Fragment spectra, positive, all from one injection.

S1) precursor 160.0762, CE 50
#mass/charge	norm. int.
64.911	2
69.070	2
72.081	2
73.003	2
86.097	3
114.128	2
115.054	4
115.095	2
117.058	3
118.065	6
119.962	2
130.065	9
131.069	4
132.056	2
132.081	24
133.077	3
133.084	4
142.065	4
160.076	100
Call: Tentatively Indole-3-acetaldehyde, O=CCc1c[nH]c2ccccc12 (C10H9NO, [M+H]+). Confidence 0.55.
Peak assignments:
- 160.076 C10H10NO+ (precursor)
- 142.065 C10H8N+ loss of H2O
- 132.081 C9H10N+ loss of CO
- 130.065 C9H8N+ loss of CH2O
- 118.065 C8H8N+ loss of C2H2O
- 117.058 C8H7N+•
- 115.054 C9H7+ loss of CH3NO
Ranked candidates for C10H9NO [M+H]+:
- Indole-3-acetaldehyde, O=CCc1c[nH]c2ccccc12: 55%
- something else: 45%

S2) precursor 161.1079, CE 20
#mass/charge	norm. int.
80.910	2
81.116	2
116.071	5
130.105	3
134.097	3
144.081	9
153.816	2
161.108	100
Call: Tentative composition C10H13N2+. A better scan would help confirm this.

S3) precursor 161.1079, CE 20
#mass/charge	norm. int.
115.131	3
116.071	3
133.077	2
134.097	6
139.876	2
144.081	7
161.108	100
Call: Ion C10H13N2+, likely [M+H]+ of C10H12N2; structure open. Confidence 0.83.
Peak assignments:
- 161.108 C10H13N2+ (precursor)
- 144.081 C10H10N+ loss of NH3
- 134.097 C9H12N+ loss of HCN
- 133.077 C8H9N2+ loss of C2H4
Ranked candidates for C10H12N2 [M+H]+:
- 1,2,3,4,4a,5-hexahydroquinoline-2-carbonitrile, N#CC1CCC2CC=CC=C2N1: 6%
- 2-amino-4,5,6,7-tetrahydro-3H-indene-1-carbonitrile, N#CC1=C(N)CC2=C1CCCC2: 4%
- something else: 90%

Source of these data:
Source: Bacteroides uniformis
Acquired on: Thermo Orbitrap Exploris 480
Preparation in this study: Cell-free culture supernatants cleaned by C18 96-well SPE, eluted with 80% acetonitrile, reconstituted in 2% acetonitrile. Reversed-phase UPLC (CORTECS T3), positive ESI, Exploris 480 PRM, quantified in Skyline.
Sample: strain: strain D7; medium: tryptic soy broth; material: culture supernatant; sample source: Human gut bacteria; condition: Control
Title: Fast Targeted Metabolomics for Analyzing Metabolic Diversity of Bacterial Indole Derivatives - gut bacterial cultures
